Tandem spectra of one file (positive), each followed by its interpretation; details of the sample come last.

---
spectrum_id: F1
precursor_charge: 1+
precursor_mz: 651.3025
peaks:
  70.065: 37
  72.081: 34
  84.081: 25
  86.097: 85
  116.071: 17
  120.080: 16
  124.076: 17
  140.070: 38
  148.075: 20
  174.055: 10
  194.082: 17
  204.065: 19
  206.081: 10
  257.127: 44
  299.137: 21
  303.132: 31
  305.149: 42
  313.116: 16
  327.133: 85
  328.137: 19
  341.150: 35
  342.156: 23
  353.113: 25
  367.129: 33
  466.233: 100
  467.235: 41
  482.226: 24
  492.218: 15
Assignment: Likely formula C34H42N4O9 ([M+H]+, ion C34H43N4O9+). A better scan would help confirm this. tR 3.0 min.
Assigned peaks: 492.218 C32H30NO4+ loss of C2H13N3O5 | 482.226 C26H32N3O6+ loss of C8H11NO3 | 466.233 C26H32N3O5+ loss of C8H11NO4 | 367.129 C20H19N2O5+ | 353.113 C19H17N2O5+ | 342.156 C16H24NO7+ | 341.150 C19H21N2O4+ | 327.133 C18H19N2O4+ | 313.116 C17H17N2O4+ | 305.149 C16H21N2O4+ | 303.132 C16H19N2O4+ | 299.137 C17H19N2O3+ | 257.127 C15H17N2O2+ | 206.081 C11H12NO3+ | 204.065 C11H10NO3+ | 194.082 C10H12NO3+ | 174.055 C10H8NO2+ | 148.075 C9H10NO+ | 140.070 C7H10NO2+ | 124.076 C7H10NO+ | 120.080 C8H10N+ | 116.071 C5H10NO2+ | 86.097 C5H12N+ | 84.081 C5H10N+ | 72.081 C4H10N+ | 70.065 C4H8N+
Ranked candidates for C34H42N4O9 [M+H]+: COC(=O)C1C(=O)c2c([nH]c(CC3NC(=O)C(C)=C3CCO)c2C)C1c1[nH]c(CC2NC(=O)C(CCO)=C2C)c(C)c1CCC(=O)O (in silico) (0.14) | none of these (0.86)

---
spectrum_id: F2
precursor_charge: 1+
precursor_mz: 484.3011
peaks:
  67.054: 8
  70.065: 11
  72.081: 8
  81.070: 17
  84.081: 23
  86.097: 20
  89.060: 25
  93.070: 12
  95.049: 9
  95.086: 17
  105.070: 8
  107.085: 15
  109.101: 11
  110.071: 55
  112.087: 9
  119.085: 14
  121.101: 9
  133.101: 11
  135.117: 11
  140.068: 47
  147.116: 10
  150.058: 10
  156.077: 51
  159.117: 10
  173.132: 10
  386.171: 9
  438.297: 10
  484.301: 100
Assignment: Likely formula C24H41N3O7 ([M+H]+, ion C24H42N3O7+). Likely class: Carboxylic acids and derivatives. A better scan would help confirm this. tR 3.1 min.
Assigned peaks: 484.301 C24H42N3O7+ (precursor) | 438.297 C23H40N3O5+ loss of CH2O2 | 173.132 C13H17+ | 159.117 C12H15+ | 156.077 C6H10N3O2+ | 147.116 C11H15+ | 135.117 C10H15+ | 119.085 C9H11+ | 112.087 C5H10N3+ | 110.071 C5H8N3+ | 109.101 C8H13+ | 107.085 C8H11+ | 105.070 C8H9+ | 95.086 C7H11+ | 95.049 C6H7O+ | 93.070 C7H9+ | 86.097 C5H12N+ | 84.081 C5H10N+ | 81.070 C6H9+ | 72.081 C4H10N+ | 70.065 C4H8N+ | 67.054 C5H7+

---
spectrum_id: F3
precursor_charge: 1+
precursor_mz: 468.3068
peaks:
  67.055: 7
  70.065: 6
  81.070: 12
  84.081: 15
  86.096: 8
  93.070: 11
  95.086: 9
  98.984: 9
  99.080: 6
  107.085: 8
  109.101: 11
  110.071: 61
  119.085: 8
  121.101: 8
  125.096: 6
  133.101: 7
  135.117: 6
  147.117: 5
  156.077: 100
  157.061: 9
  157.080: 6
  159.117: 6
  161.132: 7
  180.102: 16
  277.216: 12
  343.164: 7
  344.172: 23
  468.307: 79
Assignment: Likely formula C24H41N3O6 ([M+H]+, ion C24H42N3O6+). A better scan would help confirm this. tR 3.2 min.
Assigned peaks: 468.307 C24H42N3O6+ (precursor) | 277.216 C18H29O2+ loss of C6H13N3O4 | 180.102 C10H14NO2+ | 161.132 C12H17+ | 159.117 C12H15+ | 157.061 C6H9N2O3+ | 156.077 C6H10N3O2+ | 147.117 C11H15+ | 135.117 C10H15+ | 125.096 C8H13O+ | 119.085 C9H11+ | 110.071 C5H8N3+ | 109.101 C8H13+ | 107.085 C8H11+ | 99.080 C6H11O+ | 95.086 C7H11+ | 93.070 C7H9+ | 86.096 C5H12N+ | 84.081 C5H10N+ | 81.070 C6H9+ | 70.065 C4H8N+ | 67.055 C5H7+
Ranked candidates for C24H41N3O6 [M+H]+: CCCCCCCCC1OOC(CCCCCCCC(=O)NC(Cc2cnc[nH]2)C(=O)O)O1 (in silico) (0.10) | none of these (0.90)

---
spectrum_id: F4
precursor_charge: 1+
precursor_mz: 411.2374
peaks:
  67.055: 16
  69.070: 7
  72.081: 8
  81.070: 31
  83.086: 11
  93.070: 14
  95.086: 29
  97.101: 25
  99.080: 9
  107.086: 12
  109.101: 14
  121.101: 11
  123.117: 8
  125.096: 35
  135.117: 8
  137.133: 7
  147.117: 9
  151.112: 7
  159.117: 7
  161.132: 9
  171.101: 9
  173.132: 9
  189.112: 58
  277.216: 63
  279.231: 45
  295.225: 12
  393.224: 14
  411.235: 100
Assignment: Fragments with one fitting formula: 173.132 C13H17+, 161.132 C12H17+, 159.117 C12H15+, 151.112 C10H15O+, 147.117 C11H15+, 137.133 C10H17+, 135.117 C10H15+, 123.117 C9H15+, 109.101 C8H13+, 107.086 C8H11+, 97.101 C7H13+, 95.086 C7H11+, 93.070 C7H9+, 83.086 C6H11+, 81.070 C6H9+, 72.081 C4H10N+, 69.070 C5H9+, 67.055 C5H7+. tR 3.2 min.

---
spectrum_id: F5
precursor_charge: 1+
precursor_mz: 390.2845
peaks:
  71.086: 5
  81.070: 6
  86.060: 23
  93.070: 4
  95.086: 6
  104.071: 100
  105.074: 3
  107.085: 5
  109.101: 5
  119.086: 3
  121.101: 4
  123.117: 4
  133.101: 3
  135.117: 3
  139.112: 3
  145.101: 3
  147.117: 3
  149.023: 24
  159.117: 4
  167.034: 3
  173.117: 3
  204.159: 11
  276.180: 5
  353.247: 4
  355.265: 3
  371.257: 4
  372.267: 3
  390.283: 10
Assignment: Best ion formula, uncertain: C20H40NO6+. The call may need more than this one scan. tR 3.3 min.
Assigned peaks: 390.283 C20H40NO6+ (precursor) | 276.180 C13H26NO5+ loss of C7H14O | 204.159 C10H22NO3+ loss of C10H18O3 | 149.023 C8H5O3+ | 109.101 C8H13+ | 107.085 C8H11+ | 95.086 C7H11+ | 81.070 C6H9+ | 71.086 C5H11+

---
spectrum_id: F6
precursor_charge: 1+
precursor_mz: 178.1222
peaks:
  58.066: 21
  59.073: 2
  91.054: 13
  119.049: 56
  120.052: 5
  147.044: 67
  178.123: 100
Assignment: Likely formula C11H16NO ([M]+, ion C11H16NO+). tR 3.3 min.
Assigned peaks: 178.123 C11H16NO+ (precursor) | 119.049 C8H7O+ loss of C3H9N | 91.054 C7H7+ loss of C4H9NO | 58.066 C3H8N+ loss of C8H8O
Ranked candidates for C11H16NO [M]+: (2-formylphenyl)methyl-trimethylazanium, C[N+](C)(C)Cc1ccccc1C=O (0.31) | trimethyl(phenacyl)azanium, C[N+](C)(C)CC(=O)c1ccccc1 (0.18) | (3-formylphenyl)methyl-trimethylazanium, C[N+](C)(C)Cc1cccc(C=O)c1 (0.11) | none of these (0.40)

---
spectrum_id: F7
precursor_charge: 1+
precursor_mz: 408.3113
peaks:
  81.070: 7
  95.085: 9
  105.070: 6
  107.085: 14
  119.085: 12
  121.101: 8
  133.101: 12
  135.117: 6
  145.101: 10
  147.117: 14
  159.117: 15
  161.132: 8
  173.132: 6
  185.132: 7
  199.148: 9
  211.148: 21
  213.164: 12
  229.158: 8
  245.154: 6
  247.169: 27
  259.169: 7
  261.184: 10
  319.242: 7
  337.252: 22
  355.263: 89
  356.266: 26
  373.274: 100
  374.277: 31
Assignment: Tentatively 7alpha-hydroxy-3-oxo-5beta-cholan-24-oate, CC(CCC(=O)O)C1CCC2C3C(O)CC4CC(=O)CCC4(C)C3CCC12C or a related isomer (C24H38O4, [M+NH4]+). A better scan would help confirm this. tR 3.4 min.
Assigned peaks: 373.274 C24H37O3+ loss of H2O + NH3 | 355.263 C24H35O2+ loss of 2 H2O + NH3 | 337.252 C24H33O+ loss of H9NO3 | 319.242 C24H31+ loss of H11NO4 | 261.184 C17H25O2+ loss of C7H17NO2 | 247.169 C16H23O2+ loss of C8H19NO2 | 213.164 C16H21+ loss of C8H21NO4 | 211.148 C16H19+ loss of C8H23NO4 | 199.148 C15H19+ | 185.132 C14H17+ | 173.132 C13H17+ | 161.132 C12H17+ | 159.117 C12H15+ | 147.117 C11H15+ | 145.101 C11H13+ | 135.117 C10H15+ | 119.085 C9H11+ | 107.085 C8H11+ | 105.070 C8H9+ | 95.085 C7H11+ | 81.070 C6H9+
Ranked candidates for C24H38O4 [M+NH4]+: Apocholic acid, CC(CCC(=O)O)C1CCC2=C3CCC4CC(O)CCC4(C)C3CC(O)C21C (0.30) | 7alpha-hydroxy-3-oxo-5beta-cholan-24-oate, CC(CCC(=O)O)C1CCC2C3C(O)CC4CC(=O)CCC4(C)C3CCC12C (0.10) | none of these (0.60)

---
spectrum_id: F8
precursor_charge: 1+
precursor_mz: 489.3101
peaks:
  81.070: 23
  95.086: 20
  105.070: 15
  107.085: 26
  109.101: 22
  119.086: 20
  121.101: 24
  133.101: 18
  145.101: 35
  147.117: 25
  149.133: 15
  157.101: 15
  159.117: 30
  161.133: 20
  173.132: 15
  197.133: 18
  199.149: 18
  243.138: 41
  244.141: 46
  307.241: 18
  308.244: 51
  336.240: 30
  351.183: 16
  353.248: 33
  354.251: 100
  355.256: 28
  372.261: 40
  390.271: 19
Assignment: Fragments with one fitting formula: 173.132 C13H17+, 161.133 C12H17+, 159.117 C12H15+, 157.101 C12H13+, 149.133 C11H17+, 147.117 C11H15+, 145.101 C11H13+, 119.086 C9H11+, 109.101 C8H13+, 107.085 C8H11+, 105.070 C8H9+, 95.086 C7H11+, 81.070 C6H9+. tR 3.5 min.

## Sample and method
Species: Mus musculus
MS platform: Q Exactive
Study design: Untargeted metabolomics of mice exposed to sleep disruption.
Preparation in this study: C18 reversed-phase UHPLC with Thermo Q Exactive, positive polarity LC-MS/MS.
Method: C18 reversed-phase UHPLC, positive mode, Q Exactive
Strain: C57BL/6N
Treatment: sleep disruption (group not specified)
Data set: ONR MouseStudy
